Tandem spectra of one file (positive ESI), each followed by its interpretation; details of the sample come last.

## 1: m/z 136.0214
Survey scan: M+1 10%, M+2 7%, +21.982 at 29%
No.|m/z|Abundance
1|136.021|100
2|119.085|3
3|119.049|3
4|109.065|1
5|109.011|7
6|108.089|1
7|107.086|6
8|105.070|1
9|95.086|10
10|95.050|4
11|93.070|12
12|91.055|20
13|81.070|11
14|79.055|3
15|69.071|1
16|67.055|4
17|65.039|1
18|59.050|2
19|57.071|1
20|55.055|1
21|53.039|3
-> Tentative composition C7H6NS+. tR 446 s. CE 55.

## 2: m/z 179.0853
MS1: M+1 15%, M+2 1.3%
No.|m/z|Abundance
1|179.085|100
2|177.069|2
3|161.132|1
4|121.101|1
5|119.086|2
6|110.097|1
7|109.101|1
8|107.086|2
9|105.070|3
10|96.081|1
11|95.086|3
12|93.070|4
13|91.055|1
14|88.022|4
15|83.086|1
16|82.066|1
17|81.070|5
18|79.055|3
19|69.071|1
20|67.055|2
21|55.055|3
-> Composition C14H11+; not identified further. tR 448 s. CE 55.

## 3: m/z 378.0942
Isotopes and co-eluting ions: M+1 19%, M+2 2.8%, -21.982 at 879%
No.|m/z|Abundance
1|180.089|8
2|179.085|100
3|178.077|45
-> Ion C19H17NNaO6+, likely [M+Na]+ of C19H17NO6; structure open. Likely class: Fluorenes. This ion alone may not settle the call. (p = 0.75). tR 464 s. CE 55.
Fragment ions: 179.085 = C14H11+ (loss of C5H6NNaO6); 178.077 = C14H10+•

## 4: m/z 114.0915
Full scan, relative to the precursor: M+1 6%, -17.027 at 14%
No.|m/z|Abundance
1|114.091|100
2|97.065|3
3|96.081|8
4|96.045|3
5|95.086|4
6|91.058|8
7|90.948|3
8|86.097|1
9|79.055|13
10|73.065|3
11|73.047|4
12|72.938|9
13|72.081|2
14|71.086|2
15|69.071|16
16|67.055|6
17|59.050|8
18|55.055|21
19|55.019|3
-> Ion C6H12NO+, likely [M+H]+ of C6H11NO; structure open. (p = 0.84). tR 471 s. CE 55.
Fragment ions: 114.091 = C6H12NO+ (precursor); 97.065 = C6H9O+ (loss of NH3); 96.081 = C6H10N+ (loss of H2O); 86.097 = C5H12N+ (loss of CO); 79.055 = C6H7+ (loss of H2O + NH3); 73.065 = C4H9O+ (loss of C2H3N); 72.081 = C4H10N+ (loss of C2H2O); 71.086 = C5H11+ (loss of HNCO); 69.071 = C5H9+ (loss of CH3NO); 67.055 = C5H7+ (loss of CH5NO); 59.050 = C3H7O+ (loss of C3H5N); 55.055 = C4H7+ (loss of C2H5NO); 55.019 = C3H3O+ (loss of C3H9N)
Possible structures for C6H11NO [M+H]+ (probability): 0.42 Caprolactam, OC1=NCCCCC1; 0.58 other

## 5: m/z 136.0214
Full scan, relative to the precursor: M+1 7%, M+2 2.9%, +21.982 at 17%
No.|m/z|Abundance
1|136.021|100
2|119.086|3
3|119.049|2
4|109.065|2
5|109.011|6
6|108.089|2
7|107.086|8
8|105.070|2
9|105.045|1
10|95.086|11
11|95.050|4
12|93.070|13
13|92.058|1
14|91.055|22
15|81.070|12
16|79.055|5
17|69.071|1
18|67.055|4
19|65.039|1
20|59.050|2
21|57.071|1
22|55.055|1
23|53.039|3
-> Tentative composition C7H6NS+. tR 486 s. CE 55.

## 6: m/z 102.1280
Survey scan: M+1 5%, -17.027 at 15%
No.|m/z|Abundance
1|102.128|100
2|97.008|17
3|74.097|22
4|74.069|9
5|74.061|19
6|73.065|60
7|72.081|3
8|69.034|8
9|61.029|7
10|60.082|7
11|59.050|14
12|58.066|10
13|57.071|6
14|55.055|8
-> Tentative composition C6H16N+. tR 488 s. CE 55.

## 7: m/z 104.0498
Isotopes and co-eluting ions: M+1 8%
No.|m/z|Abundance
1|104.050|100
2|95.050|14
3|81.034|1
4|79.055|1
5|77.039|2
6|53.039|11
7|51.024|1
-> Composition C7H6N+; not identified further. tR 495 s. CE 55.

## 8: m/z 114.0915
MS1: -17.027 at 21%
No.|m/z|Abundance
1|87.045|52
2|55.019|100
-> Composition C6H12NO+; not identified further. This scan alone may not settle the call. (p = 0.98). tR 518 s. CE 55.
Fragment ions: 55.019 = C3H3O+ (loss of C3H9N)

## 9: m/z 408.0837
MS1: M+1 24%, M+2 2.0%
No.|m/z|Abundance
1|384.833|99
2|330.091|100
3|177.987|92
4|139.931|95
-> Tentative composition C20H19KNO6+. This ion alone may not settle the call. Some main peaks are unassigned, so the spectrum may be mixed. tR 522 s. CE 55.

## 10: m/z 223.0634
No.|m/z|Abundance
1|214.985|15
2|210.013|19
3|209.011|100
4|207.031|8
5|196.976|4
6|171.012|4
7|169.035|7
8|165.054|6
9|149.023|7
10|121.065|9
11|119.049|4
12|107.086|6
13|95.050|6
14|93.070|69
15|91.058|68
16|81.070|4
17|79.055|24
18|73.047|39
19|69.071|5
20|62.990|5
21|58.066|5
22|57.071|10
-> Fragments with one fitting formula: 121.065 C8H9O+, 107.086 C8H11+, 95.050 C6H7O+, 93.070 C7H9+, 79.055 C6H7+. No formula scored well. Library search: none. tR 526 s. CE 55.

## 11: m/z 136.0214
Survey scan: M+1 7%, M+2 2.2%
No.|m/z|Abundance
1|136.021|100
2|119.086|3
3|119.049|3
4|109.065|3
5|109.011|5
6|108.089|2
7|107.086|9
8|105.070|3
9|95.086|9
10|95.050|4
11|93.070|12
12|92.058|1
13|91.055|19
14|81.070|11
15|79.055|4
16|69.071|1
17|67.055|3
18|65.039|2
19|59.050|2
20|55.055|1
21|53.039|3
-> Tentative composition C7H6NS+. tR 531 s. CE 55.

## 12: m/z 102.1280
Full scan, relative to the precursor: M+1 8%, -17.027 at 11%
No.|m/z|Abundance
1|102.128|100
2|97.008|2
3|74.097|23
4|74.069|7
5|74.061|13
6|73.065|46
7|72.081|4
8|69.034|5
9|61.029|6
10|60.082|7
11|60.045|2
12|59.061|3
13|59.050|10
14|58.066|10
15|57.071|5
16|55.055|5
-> Tentative composition C6H16N+. tR 559 s. CE 55.

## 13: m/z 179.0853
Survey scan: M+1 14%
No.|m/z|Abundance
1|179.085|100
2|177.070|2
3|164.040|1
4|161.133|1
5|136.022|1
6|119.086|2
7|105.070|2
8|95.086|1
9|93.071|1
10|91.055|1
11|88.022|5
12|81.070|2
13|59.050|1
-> Composition C14H11+; not identified further. tR 621 s. CE 55.

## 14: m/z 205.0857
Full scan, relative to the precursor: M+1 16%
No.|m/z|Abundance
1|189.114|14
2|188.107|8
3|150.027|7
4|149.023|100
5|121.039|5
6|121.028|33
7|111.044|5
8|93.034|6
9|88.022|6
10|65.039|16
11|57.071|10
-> [M+H-H2O]+ of C12H14O4; probably Monobutyl phthalate, CCCCOC(=O)c1ccccc1C(=O)O or a near isomer. Likely class: Benzene and substituted derivatives. (p = 0.87). tR 627 s. CE 55.
Fragment ions: 149.023 = C8H5O3+ (loss of C4H8); 121.028 = C7H5O2+ (loss of C5H8O); 111.044 = C6H7O2+ (loss of C6H6O); 93.034 = C6H5O+ (loss of C6H8O2); 65.039 = C5H5+ (loss of C7H8O3); 57.071 = C4H9+ (loss of C8H4O3)
Possible structures for C12H14O4 [M+H-H2O]+ (probability): 0.45 Monobutyl phthalate, CCCCOC(=O)c1ccccc1C(=O)O; 0.55 other

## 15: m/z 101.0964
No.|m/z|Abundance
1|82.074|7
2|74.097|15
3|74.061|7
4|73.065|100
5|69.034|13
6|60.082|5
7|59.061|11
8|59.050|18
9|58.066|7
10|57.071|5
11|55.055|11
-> Tentative composition C6H13O+. (p = 0.58) The spectrum may be mixed. tR 629 s. CE 55.
Fragment ions: 73.065 = C4H9O+ (loss of C2H4); 59.050 = C3H7O+ (loss of C3H6); 57.071 = C4H9+ (loss of C2H4O); 55.055 = C4H7+ (loss of C2H6O)
Possible structures for C6H12O [M+H]+ (probability): 0.09 2-ethyl-2-methylcyclopropan-1-ol, CCC1(C)CC1O; 0.08 2-Methylpentanal, CCCC(C)C=O; 0.07 2-Hexanone, CCCCC(C)=O; 0.05 1-ethoxy-2-methylcyclopropane, CCOC1CC1C; 0.71 other

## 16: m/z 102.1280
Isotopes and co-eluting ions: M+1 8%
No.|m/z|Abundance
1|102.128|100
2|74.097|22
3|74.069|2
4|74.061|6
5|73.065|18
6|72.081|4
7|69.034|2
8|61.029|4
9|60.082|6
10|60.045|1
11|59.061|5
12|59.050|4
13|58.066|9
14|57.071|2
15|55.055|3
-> Tentative composition C6H16N+. (p = 0.68). tR 655 s. CE 55.
Fragment ions: 102.128 = C6H16N+ (precursor); 74.097 = C4H12N+ (loss of C2H4); 72.081 = C4H10N+ (loss of C2H6); 60.082 = C3H10N+ (loss of C3H6); 58.066 = C3H8N+ (loss of C3H8); 57.071 = C4H9+ (loss of C2H7N); 55.055 = C4H7+ (loss of C2H9N)
Possible structures for C6H15N [M+H]+ (probability): 0.37 Triethylamine, CCN(CC)CC; 0.63 other

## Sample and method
Listed for the study as a whole: Human (Intestinal bacteria), Mouse (Intestinal bacteria), Bacteroides (B.fragilis and B.thetaiotaomicron)
Acquired on: Thermo Q-Exactive HF
This injection: material: culture medium supernatant; time: 24 h; treatment: 13C-labelled inulin tracer; method: Fmoc-derivatization-LC-HRMS
Data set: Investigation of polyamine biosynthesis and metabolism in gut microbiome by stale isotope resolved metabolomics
